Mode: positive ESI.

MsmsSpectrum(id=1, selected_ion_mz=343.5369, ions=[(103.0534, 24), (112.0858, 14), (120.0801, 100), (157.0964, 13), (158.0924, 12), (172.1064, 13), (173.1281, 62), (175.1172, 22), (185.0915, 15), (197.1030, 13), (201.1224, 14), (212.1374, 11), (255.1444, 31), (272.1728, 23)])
Small ions: 112.0858 C5H10N3+, 103.0534 C8H7+. No formula scored well. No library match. Retention time: 3.5 min.

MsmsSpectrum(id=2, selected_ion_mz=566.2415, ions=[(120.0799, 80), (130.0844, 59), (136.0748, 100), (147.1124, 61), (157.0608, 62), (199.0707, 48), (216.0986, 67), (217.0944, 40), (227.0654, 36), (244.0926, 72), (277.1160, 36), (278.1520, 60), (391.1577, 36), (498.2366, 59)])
No formula scored well. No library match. Retention time: 3.5 min.

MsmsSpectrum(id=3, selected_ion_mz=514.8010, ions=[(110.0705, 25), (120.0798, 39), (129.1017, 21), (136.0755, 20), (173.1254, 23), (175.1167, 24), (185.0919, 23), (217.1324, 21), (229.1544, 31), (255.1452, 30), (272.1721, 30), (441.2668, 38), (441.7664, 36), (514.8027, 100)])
Small ions: 136.0755 C8H10NO+. Commonly read as 136.0755 (tyrosine immonium), though other structures fit. No formula scored well. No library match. Retention time: 3.5 min.

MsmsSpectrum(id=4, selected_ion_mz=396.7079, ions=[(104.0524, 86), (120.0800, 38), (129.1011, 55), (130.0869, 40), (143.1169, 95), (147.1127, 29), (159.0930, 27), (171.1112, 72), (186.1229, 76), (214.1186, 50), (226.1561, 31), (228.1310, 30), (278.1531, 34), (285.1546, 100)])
No formula scored well. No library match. Retention time: 3.5 min.

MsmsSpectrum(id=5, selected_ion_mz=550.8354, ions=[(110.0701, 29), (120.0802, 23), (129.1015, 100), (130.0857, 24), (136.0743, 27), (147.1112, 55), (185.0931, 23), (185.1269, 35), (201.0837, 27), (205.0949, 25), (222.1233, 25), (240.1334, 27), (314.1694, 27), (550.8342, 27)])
Small ions: 147.1112 C6H15N2O2+, 110.0701 C5H8N3+. Commonly read as 110.0701 (histidine immonium), though other structures fit. No formula scored well. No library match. Retention time: 3.6 min.

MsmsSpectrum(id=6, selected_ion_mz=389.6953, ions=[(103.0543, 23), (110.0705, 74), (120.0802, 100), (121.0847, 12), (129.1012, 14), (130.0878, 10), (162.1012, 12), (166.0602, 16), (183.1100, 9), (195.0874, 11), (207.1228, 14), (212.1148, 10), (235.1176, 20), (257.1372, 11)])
Small ions: 162.1012 C9H12N3+, 110.0705 C5H8N3+, 103.0543 C8H7+. Commonly read as 110.0705 (histidine immonium), though other structures fit. No formula scored well. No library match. Retention time: 3.6 min.

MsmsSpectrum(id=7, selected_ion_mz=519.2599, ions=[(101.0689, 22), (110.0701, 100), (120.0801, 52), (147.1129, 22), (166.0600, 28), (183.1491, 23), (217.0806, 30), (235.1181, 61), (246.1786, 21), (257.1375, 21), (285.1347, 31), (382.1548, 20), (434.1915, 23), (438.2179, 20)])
Small ions: 110.0701 C5H8N3+. Commonly read as 110.0701 (histidine immonium), though other structures fit. No formula scored well. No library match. Retention time: 3.6 min.

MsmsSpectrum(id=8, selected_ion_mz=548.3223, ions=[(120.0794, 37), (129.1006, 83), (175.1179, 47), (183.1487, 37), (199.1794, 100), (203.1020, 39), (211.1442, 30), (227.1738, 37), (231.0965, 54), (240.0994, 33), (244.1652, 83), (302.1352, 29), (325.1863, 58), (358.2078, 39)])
No formula scored well. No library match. Retention time: 3.6 min.

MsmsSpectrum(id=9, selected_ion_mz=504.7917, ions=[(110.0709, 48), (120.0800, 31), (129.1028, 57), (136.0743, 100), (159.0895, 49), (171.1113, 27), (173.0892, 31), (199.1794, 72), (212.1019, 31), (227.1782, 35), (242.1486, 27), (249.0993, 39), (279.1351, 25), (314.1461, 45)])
No formula scored well. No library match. Retention time: 3.7 min.

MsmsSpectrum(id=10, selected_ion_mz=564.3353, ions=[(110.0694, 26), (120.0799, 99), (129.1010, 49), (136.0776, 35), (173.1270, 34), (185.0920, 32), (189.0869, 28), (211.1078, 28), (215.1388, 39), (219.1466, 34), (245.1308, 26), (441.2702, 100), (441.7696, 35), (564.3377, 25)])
No formula scored well. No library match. Retention time: 3.7 min.

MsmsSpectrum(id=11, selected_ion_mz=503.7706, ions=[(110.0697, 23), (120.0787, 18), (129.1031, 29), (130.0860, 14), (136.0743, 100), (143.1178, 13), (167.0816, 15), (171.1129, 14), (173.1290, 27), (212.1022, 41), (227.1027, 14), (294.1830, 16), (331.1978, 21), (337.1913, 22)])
Small ions: 143.1178 C7H15N2O+, 130.0860 C6H12NO2+. No formula scored well. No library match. Retention time: 3.8 min.

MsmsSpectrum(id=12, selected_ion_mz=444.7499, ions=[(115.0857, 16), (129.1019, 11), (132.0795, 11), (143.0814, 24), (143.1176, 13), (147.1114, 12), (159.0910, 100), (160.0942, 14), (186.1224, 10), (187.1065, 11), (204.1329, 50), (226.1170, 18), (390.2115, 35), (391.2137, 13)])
Small ions: 159.0910 C10H11N2+, 147.1114 C6H15N2O2+, 143.1176 C7H15N2O+, 132.0795 C9H10N+, 115.0857 C5H11N2O+. Commonly read as 159.0910 (tryptophan immonium), though other structures fit. No formula scored well. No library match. Retention time: 3.8 min.

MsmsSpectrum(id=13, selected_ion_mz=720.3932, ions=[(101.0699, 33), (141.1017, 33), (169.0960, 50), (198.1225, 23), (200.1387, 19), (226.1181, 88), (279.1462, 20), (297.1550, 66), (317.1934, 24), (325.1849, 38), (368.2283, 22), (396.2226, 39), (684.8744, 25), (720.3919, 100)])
Small ions: 101.0699 C4H9N2O+. No formula scored well. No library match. Retention time: 3.8 min.

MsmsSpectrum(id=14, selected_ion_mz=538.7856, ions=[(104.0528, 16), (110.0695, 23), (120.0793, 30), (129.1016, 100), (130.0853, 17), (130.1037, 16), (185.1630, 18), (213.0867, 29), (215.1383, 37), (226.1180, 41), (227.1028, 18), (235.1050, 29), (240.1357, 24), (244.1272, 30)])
No formula scored well. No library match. Retention time: 3.8 min.

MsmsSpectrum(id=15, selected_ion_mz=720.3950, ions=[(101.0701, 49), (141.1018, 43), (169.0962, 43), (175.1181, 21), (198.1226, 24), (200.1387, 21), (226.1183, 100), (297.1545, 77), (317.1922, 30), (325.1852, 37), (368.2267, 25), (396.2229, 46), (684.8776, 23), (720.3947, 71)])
Small ions: 101.0701 C4H9N2O+. No formula scored well. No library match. Retention time: 3.8 min.

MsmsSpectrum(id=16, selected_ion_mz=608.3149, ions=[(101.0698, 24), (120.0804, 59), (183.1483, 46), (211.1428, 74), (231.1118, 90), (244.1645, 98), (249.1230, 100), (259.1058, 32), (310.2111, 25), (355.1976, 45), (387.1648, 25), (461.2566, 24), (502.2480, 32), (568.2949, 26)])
Small ions: 101.0698 C4H9N2O+. No formula scored well. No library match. Retention time: 3.9 min.

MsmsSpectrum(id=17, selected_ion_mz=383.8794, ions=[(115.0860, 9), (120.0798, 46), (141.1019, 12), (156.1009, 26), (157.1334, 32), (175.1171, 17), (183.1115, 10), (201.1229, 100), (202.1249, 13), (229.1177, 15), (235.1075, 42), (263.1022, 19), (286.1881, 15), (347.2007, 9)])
Small ions: 157.1334 C8H17N2O+, 115.0860 C5H11N2O+. No formula scored well. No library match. Retention time: 3.9 min.

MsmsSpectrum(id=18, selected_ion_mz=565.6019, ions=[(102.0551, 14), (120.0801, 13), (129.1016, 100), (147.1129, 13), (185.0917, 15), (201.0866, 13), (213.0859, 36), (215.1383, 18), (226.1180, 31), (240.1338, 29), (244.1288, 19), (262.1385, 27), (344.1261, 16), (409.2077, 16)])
Small ions: 102.0551 C4H8NO2+. No formula scored well. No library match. Retention time: 3.9 min.

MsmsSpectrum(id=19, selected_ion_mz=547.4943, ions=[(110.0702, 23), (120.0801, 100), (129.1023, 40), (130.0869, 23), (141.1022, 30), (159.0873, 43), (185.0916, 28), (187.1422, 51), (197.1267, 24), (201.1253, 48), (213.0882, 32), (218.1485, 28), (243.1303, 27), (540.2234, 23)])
Small ions: 141.1022 C7H13N2O+, 110.0702 C5H8N3+. Commonly read as 110.0702 (histidine immonium), though other structures fit. No formula scored well. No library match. Retention time: 4.0 min.

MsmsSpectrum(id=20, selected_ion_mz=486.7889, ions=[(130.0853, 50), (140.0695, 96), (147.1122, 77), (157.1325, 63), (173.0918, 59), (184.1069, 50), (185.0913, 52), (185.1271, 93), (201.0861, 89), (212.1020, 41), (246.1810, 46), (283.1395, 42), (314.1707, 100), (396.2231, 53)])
Small ions: 147.1122 C6H15N2O2+. No formula scored well. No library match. Retention time: 4.0 min.

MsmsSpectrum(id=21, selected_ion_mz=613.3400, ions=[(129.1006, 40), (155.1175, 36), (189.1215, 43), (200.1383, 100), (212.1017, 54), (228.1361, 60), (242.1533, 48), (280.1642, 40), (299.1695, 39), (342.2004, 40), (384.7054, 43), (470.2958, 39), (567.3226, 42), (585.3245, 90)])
No formula scored well. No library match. Retention time: 4.1 min.

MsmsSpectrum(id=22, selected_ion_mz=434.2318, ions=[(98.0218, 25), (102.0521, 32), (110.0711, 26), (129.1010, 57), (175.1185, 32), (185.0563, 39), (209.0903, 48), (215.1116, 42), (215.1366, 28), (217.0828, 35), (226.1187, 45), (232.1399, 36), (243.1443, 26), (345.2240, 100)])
No formula scored well. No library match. Retention time: 4.1 min.

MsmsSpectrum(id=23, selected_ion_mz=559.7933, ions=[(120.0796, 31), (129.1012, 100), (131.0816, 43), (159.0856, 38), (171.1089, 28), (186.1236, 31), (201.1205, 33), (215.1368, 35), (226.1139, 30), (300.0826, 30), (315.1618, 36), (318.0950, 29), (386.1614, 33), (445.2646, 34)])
No formula scored well. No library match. Retention time: 4.1 min.

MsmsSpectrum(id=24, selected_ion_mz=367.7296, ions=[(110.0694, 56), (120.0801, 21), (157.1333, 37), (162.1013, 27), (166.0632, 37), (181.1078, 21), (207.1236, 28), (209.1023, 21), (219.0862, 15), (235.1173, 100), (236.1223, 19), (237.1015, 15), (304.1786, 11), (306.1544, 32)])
Small ions: 162.1013 C9H12N3+, 157.1333 C8H17N2O+. No formula scored well. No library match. Retention time: 4.1 min.

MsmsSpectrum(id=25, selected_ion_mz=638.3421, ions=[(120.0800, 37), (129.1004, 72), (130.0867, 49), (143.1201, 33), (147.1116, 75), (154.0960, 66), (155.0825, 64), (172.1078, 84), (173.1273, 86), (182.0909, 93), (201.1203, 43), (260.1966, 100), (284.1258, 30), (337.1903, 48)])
Small ions: 147.1116 C6H15N2O2+, 130.0867 C6H12NO2+. No formula scored well. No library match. Retention time: 4.2 min.

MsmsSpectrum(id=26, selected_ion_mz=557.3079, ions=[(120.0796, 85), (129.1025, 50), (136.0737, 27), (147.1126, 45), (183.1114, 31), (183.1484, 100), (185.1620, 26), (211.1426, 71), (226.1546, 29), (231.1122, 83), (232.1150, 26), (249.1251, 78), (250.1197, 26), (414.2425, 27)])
No formula scored well. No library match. Retention time: 4.2 min.

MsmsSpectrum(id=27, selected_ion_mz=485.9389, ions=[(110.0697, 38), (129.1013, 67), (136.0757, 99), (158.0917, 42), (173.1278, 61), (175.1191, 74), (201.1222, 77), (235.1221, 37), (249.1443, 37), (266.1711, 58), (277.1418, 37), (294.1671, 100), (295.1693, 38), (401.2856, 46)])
Small ions: 136.0757 C8H10NO+. Commonly read as 136.0757 (tyrosine immonium), though other structures fit. No formula scored well. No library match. Retention time: 4.2 min.

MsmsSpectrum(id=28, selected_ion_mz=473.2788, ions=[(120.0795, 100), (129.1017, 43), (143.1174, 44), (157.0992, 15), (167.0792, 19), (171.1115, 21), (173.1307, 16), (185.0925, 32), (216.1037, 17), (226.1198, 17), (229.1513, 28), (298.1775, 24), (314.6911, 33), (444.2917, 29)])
No formula scored well. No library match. Retention time: 4.2 min.

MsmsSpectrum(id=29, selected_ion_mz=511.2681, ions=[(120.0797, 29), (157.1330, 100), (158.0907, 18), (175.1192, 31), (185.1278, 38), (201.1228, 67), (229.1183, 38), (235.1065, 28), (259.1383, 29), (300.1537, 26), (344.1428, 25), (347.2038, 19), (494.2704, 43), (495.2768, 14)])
No formula scored well. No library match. Retention time: 4.2 min.

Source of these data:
Organism or sample type: Mus musculus
Mass spectrometer: maXis
Preparation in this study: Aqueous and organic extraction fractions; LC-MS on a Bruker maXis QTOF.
Sample metadata: extract: aqueous
Project: Mouse dataset
